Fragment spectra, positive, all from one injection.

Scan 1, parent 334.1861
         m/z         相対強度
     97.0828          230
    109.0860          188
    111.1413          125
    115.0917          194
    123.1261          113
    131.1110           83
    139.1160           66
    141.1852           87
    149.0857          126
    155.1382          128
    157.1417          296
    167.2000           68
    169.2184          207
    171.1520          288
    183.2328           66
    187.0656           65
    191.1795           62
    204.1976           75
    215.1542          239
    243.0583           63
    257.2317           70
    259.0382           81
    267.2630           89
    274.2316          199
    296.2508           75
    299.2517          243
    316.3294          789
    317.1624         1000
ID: The ion is C15H28NO7+. A better scan would help confirm this. RT 422 s.

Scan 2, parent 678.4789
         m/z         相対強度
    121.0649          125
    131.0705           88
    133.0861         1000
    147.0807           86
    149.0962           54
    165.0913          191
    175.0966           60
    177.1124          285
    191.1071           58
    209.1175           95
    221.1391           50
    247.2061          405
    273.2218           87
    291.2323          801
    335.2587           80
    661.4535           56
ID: [M+NH4]+ of C35H64O11; a weak lead is CCCCCCCCCc1ccc(OCCOCCOCCOCCOCCOCCOCCOCCOCCOCCO)cc1 or something close to it. Likely class: Phenol ethers. Estimated probability 0.53. RT 387 s.
Fragment ions: m/z 661.4535 C35H65O11+ (loss of NH3); m/z 335.2587 C21H35O3+; m/z 291.2323 C19H31O2+; m/z 273.2218 C19H29O+; m/z 247.2061 C17H27O+; m/z 221.1391 C10H21O5+; m/z 209.1175 C12H17O3+; m/z 191.1071 C12H15O2+; m/z 177.1124 C8H17O4+; m/z 175.0966 C8H15O4+; m/z 165.0913 C10H13O2+; m/z 149.0962 C10H13O+; m/z 147.0807 C10H11O+; m/z 133.0861 C6H13O3+; m/z 131.0705 C6H11O3+; m/z 121.0649 C8H9O+
Possible structures for C35H64O11 [M+NH4]+ (probability): CCCCCCCCCc1ccc(OCCOCCOCCOCCOCCOCCOCCOCCOCCOCCO)cc1: 0.34; CC(C)CC(C)CC(C)c1ccc(OCCOCCOCCOCCOCCOCCOCCOCCOCCOCCO)cc1: 0.06; CCC(C)CCC(CC)c1ccc(OCCOCCOCCOCCOCCOCCOCCOCCOCCOCCO)cc1: 0.06; CCCCCCC(C)(C)c1ccc(OCCOCCOCCOCCOCCOCCOCCOCCOCCOCCO)cc1: 0.04; CC(C)CCCCCCc1ccc(OCCOCCOCCOCCOCCOCCOCCOCCOCCOCCO)cc1: 0.03; other: 0.47

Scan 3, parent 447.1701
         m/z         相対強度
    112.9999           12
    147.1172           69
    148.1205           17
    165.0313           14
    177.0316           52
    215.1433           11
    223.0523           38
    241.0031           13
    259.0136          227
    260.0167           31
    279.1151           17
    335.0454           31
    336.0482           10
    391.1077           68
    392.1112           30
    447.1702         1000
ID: Mass differences fit C4H8 to 391.1077. By mass alone: 147.1172 C11H15+. RT 403 s.

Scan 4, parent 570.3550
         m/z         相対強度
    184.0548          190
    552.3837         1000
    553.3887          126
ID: The ion is C30H53NO7P+. A better scan would help confirm this. Some main peaks are unassigned, so the spectrum may be mixed. RT 419 s.

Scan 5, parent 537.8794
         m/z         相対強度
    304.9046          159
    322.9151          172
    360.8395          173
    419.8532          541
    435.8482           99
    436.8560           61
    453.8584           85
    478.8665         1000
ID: Reads as inorganic or metal-containing ion. Estimated probability 0.80. RT 428 s.

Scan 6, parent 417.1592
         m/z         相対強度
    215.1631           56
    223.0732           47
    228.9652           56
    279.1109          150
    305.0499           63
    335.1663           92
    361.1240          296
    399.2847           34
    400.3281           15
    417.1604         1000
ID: Best ion formula, uncertain: C19H31O6P2+. A better scan would help confirm this. RT 398 s.

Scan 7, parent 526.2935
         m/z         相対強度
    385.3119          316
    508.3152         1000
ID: Best ion formula, uncertain: C30H36N7O2+. A better scan would help confirm this. Some main peaks are unassigned, so the spectrum may be mixed. RT 403 s.

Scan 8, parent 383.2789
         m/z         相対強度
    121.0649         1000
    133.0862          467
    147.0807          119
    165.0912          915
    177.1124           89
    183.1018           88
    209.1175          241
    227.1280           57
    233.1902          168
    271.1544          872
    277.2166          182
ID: Likely Triton X-45(n=4), CC(C)(C)CC(C)(C)c1ccc(OCCOCCOCCOCCO)cc1 (C22H38O5, [M+H]+). Likely class: Benzene and substituted derivatives. Estimated probability 0.75. RT 378 s.
Fragment ions: m/z 277.2166 C18H29O2+; m/z 271.1544 C14H23O5+; m/z 233.1902 C16H25O+; m/z 227.1280 C12H19O4+; m/z 209.1175 C12H17O3+; m/z 183.1018 C10H15O3+; m/z 165.0912 C10H13O2+; m/z 147.0807 C10H11O+; m/z 121.0649 C8H9O+
Possible structures for C22H38O5 [M+H]+ (probability): Triton X-45(n=4), CC(C)(C)CC(C)(C)c1ccc(OCCOCCOCCOCCO)cc1: 0.75; other: 0.25

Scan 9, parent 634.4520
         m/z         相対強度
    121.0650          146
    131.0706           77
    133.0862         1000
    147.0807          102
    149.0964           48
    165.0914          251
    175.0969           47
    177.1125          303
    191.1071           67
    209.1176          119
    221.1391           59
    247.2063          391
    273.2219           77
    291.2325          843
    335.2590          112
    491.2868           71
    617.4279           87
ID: [M+NH4]+ of C33H60O10; best candidate, uncertain: Nonoxynol-9, CCCCCCCCCc1ccc(OCCOCCOCCOCCOCCOCCOCCOCCOCCO)cc1. Likely class: Phenol ethers. Estimated probability 0.52. RT 392 s.
Fragment ions: m/z 617.4279 C33H61O10+ (loss of NH3); m/z 491.2868 C24H43O10+; m/z 335.2590 C21H35O3+; m/z 291.2325 C19H31O2+; m/z 273.2219 C19H29O+; m/z 247.2063 C17H27O+; m/z 221.1391 C10H21O5+; m/z 209.1176 C12H17O3+; m/z 191.1071 C12H15O2+; m/z 177.1125 C8H17O4+; m/z 175.0969 C8H15O4+; m/z 165.0914 C10H13O2+; m/z 149.0964 C10H13O+; m/z 147.0807 C10H11O+; m/z 133.0862 C6H13O3+; m/z 131.0706 C6H11O3+; m/z 121.0650 C8H9O+
Possible structures for C33H60O10 [M+NH4]+ (probability): Nonoxynol-9, CCCCCCCCCc1ccc(OCCOCCOCCOCCOCCOCCOCCOCCOCCO)cc1: 0.52; CCC(C)CCC(CC)c1ccc(OCCOCCOCCOCCOCCOCCOCCOCCOCCO)cc1: 0.07; CCC(C)CC(C)(CC)c1ccc(OCCOCCOCCOCCOCCOCCOCCOCCOCCO)cc1: 0.06; CCCCCCC(C)(C)c1ccc(OCCOCCOCCOCCOCCOCCOCCOCCOCCO)cc1: 0.05; other: 0.30

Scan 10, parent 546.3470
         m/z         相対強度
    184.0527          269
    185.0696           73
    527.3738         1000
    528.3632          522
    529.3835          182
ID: Best ion formula, uncertain: C28H51NO7P+. The selected precursor is its M+2 isotope peak. RT 405 s.

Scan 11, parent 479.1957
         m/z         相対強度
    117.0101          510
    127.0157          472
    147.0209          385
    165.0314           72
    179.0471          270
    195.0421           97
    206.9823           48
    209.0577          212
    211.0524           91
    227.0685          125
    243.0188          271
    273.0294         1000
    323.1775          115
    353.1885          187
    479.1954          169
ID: C21H37O8P2+; most likely C21H36O8P2 as [M+H]+. No structure assigned. Estimated probability 0.81. RT 395 s.
Fragment ions: m/z 479.1954 C21H37O8P2+ precursor; m/z 353.1885 C19H30O4P+; m/z 323.1775 C18H28O3P+; m/z 273.0294 C7H15O7P2+; m/z 243.0188 C6H13O6P2+; m/z 211.0524 C10H12O3P+; m/z 209.0577 C7H14O5P+; m/z 206.9823 C2H9O7P2+; m/z 195.0421 C6H12O5P+; m/z 179.0471 C6H12O4P+; m/z 165.0314 C5H10O4P+; m/z 147.0209 C5H8O3P+; m/z 127.0157 C2H8O4P+
Possible structures for C21H36O8P2 [M+H]+ (probability): COP(=O)(OC)OCC1(CO)COP(Oc2ccc(C(C)(C)C)cc2C(C)(C)C)OC1 (in silico): 0.13; other: 0.87

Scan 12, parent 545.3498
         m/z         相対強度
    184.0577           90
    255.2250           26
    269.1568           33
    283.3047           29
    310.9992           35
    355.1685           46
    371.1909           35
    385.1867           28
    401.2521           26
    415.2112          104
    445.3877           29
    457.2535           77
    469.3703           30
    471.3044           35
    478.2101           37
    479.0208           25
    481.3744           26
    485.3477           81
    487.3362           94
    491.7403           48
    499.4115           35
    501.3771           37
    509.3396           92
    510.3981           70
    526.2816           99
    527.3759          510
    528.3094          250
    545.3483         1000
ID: Best ion formula, uncertain: C31H50N2O4P+. This ion alone may not settle the call. RT 379 s.

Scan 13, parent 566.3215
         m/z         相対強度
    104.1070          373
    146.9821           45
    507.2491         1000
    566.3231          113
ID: Likely the lipid LPC 20:4 (C28H50NO7P, [M+Na]+). Estimated probability 0.89. RT 404 s.
Fragment ions: m/z 566.3231 C28H50NNaO7P+ precursor; m/z 507.2491 C25H41NaO7P+ (loss of C3H9N); m/z 146.9821 C2H5NaO4P+; m/z 104.1070 C5H14NO+

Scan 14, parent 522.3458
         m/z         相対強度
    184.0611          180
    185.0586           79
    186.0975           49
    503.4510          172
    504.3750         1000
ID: Best ion formula, uncertain: C26H51NO7P+. The selected precursor is its M+2 isotope peak. RT 418 s.

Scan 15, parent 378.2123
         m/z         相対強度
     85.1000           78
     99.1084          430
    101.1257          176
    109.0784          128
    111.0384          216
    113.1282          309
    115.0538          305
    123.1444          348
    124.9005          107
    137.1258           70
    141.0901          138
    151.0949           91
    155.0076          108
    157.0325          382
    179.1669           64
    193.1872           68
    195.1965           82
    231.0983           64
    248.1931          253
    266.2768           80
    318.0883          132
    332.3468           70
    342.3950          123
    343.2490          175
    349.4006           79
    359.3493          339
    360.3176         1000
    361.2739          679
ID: Best ion formula, uncertain: C17H32NO8+. A better scan would help confirm this. RT 411 s.

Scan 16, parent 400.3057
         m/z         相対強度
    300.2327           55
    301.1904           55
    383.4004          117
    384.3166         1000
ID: Best ion formula, uncertain: C22H42NO5+. Some main peaks are unassigned, so the spectrum may be mixed. RT 380 s.

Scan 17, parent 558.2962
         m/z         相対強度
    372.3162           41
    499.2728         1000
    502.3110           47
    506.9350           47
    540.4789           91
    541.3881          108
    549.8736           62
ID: The ion is C26H50KNO7P+. This ion alone may not settle the call. Some main peaks are unassigned, so the spectrum may be mixed. RT 416 s.

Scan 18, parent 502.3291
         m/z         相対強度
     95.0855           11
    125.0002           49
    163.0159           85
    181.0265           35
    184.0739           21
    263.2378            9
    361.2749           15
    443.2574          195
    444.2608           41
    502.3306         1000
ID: Likely the lipid LPC O-18:4 (C26H48NO6P, [M+H]+). Estimated probability 0.87. RT 412 s.
Fragment ions: m/z 502.3306 C26H49NO6P+ precursor; m/z 443.2574 C23H40O6P+ (loss of C3H9N); m/z 361.2749 C23H37O3+; m/z 263.2378 C18H31O+; m/z 184.0739 C5H15NO4P+; m/z 181.0265 C5H10O5P+; m/z 163.0159 C5H8O4P+; m/z 125.0002 C2H6O4P+; m/z 95.0855 C7H11+

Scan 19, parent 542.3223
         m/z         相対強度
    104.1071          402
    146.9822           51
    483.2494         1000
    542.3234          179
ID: C26H50NNaO7P+; most likely C26H50NO7P as [M+Na]+. No structure assigned. Likely class: Glycerophospholipids. Estimated probability 0.97. RT 409 s.
Fragment ions: m/z 542.3234 C26H50NNaO7P+ precursor; m/z 483.2494 C23H41NaO7P+ (loss of C3H9N); m/z 146.9822 C2H5NaO4P+; m/z 104.1071 C5H14NO+

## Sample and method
Organism or sample type: Homo sapiens
Instrument: LTQ Velos ETD
Study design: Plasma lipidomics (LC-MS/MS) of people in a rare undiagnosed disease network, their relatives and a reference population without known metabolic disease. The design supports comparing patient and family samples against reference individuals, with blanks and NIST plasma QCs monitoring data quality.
This injection: material: blood plasma; clinical group: reference population, no known metabolic disease; method: LC-MS/MS lipidomics positive mode
Data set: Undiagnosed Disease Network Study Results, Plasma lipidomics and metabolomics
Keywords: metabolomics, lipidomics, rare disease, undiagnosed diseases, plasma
